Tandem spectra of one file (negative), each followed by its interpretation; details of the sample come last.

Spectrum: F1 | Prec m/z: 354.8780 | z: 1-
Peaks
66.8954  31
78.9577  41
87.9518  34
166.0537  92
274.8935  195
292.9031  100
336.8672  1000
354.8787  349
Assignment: Reads as inorganic or metal-containing ion. It comes off at 1213 s. Collision energy 35.

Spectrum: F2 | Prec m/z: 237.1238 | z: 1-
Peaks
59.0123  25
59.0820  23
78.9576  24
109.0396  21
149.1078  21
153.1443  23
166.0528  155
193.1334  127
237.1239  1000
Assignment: Tentative composition C12H17N2O3-. A better scan would help confirm this. It comes off at 1217 s. Collision energy 35.

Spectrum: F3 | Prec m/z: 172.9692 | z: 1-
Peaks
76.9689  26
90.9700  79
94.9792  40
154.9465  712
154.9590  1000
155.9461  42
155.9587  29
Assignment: Reads as inorganic or metal-containing ion. It comes off at 1220 s. Collision energy 35.

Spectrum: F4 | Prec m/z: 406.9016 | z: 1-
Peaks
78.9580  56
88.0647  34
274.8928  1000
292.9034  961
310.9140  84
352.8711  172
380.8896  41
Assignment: Reads as inorganic or metal-containing ion. It comes off at 1220 s. Collision energy 35.

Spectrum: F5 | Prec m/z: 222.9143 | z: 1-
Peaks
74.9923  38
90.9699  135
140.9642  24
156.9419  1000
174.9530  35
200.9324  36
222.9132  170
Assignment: Reads as inorganic or metal-containing ion. It comes off at 1220 s. Collision energy 35.

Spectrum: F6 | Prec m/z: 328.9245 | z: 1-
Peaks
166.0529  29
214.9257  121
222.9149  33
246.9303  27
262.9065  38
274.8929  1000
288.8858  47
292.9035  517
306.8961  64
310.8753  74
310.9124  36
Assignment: Reads as inorganic or metal-containing ion. It comes off at 1224 s. Collision energy 35.

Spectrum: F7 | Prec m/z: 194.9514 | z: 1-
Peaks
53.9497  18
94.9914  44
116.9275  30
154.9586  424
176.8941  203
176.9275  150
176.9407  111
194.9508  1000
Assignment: Reads as inorganic or metal-containing ion. It comes off at 1227 s. Collision energy 35.

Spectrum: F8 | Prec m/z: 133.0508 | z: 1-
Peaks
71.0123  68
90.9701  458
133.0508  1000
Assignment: Tentative composition C5H9O4-. A better scan would help confirm this. It comes off at 1230 s. Collision energy 35.

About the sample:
Organism: Mus musculus
MS platform: Thermo Q Exactive Orbitrap
Time: embryonic day 15
Genotype: wild type dam
Treatment: 13C-glucose infusion of dam for 3 hours
Health: normal pregnancy (euglycemic)
Material: fetal brain
Data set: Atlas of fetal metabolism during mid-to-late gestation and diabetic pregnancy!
